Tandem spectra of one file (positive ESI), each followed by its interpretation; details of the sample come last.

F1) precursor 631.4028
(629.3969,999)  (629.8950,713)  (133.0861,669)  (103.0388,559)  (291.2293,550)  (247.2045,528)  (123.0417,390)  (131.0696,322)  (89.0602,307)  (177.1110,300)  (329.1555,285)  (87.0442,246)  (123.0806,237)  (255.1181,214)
Best ion formula, uncertain: C33H59O11+. Another ion of the same compound would help confirm this. Estimated probability 0.69. RT 453 s.
Fragment ions: m/z 329.1555 C23H21O2+; m/z 255.1181 C20H15+; m/z 247.2045 C17H27O+; m/z 177.1110 C8H17O4+; m/z 133.0861 C6H13O3+; m/z 131.0696 C6H11O3+; m/z 123.0806 C8H11O+; m/z 103.0388 C4H7O3+; m/z 89.0602 C4H9O2+; m/z 87.0442 C4H7O2+

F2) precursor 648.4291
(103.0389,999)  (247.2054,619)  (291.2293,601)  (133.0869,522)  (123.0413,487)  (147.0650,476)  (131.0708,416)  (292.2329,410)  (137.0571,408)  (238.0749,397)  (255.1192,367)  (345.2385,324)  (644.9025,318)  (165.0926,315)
Likely formula C33H58O11 ([M+NH4]+, ion C33H62NO11+). A better scan would help confirm this. Estimated probability 0.93. RT 455 s.
Possible structures for C33H58O11 [M+NH4]+ (probability): CCCCCCCCCc1ccc(OCCOCCOCCOCCOCCOCCOCCOCCOCC(=O)O)cc1 (in silico) (0.09); CCC(C)CCC(CC)c1ccc(OCCOCCOCCOCCOCCOCCOCCOCCOCC(=O)O)cc1 (0.04); something else (0.87)
Fragment ions: m/z 255.1192 C20H15+; m/z 247.2054 C17H27O+; m/z 165.0926 C10H13O2+; m/z 147.0650 C6H11O4+; m/z 133.0869 C6H13O3+; m/z 131.0708 C6H11O3+; m/z 103.0389 C4H7O3+

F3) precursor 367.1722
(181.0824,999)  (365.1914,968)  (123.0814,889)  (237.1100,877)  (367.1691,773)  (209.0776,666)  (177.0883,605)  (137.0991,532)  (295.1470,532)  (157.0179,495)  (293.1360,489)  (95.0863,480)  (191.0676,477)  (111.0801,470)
Best ion formula, uncertain: C19H23N6S+. A better scan would help confirm this. RT 485 s.

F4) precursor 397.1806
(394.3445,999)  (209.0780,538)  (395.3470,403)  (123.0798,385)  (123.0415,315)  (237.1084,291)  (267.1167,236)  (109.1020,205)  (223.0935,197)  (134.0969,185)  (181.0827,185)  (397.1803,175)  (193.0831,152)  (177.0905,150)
Likely formula C18H30O8 ([M+Na]+, ion C18H30NaO8+). A better scan would help confirm this. Estimated probability 0.75. RT 617 s.
Fragment ions: m/z 397.1803 C18H30NaO8+ (precursor); m/z 237.1084 C11H18NaO4+; m/z 223.0935 C10H16NaO4+; m/z 209.0780 C9H14NaO4+; m/z 193.0831 C9H14NaO3+; m/z 181.0827 C8H14NaO3+; m/z 123.0415 C5H8NaO2+; m/z 109.1020 C8H13+

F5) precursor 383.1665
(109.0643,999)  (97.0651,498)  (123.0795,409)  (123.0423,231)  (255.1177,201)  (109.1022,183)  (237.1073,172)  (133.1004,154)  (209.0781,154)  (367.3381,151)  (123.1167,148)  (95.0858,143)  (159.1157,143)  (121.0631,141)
Mass differences fit C6H10O4 to 237.1073. Fragments with one fitting formula: 109.1022 C8H13+. Tentative formulas, best first: C14H27N2O10+ (92% of fragment height). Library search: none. RT 637 s.

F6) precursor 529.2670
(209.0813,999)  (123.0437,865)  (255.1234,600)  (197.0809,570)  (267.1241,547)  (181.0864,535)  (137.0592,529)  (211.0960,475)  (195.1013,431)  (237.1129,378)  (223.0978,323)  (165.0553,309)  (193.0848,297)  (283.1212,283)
Tentative formulas, best first: C26H41O11+ (100% of fragment height). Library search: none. RT 738 s.

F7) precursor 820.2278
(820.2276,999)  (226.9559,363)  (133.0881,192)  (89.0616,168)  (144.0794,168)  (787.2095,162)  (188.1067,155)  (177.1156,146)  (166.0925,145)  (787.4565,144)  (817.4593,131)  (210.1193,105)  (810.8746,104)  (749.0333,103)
Fragments with one fitting formula: 89.0616 C4H9O2+. No confident formula. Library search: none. RT 791 s.

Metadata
Organism: Homo sapiens
MS platform: maXis
Study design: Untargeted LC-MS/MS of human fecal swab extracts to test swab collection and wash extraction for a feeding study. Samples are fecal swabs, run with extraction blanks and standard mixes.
Run details: method: C18 RP-UHPLC, positive ESI, Bruker maXis Impact HD; extract: 90% ethanol, resuspended in 50% methanol; material: feces (swab extract)
Data set: feeding study
Tags: human, fecal, swab wash test
Accession: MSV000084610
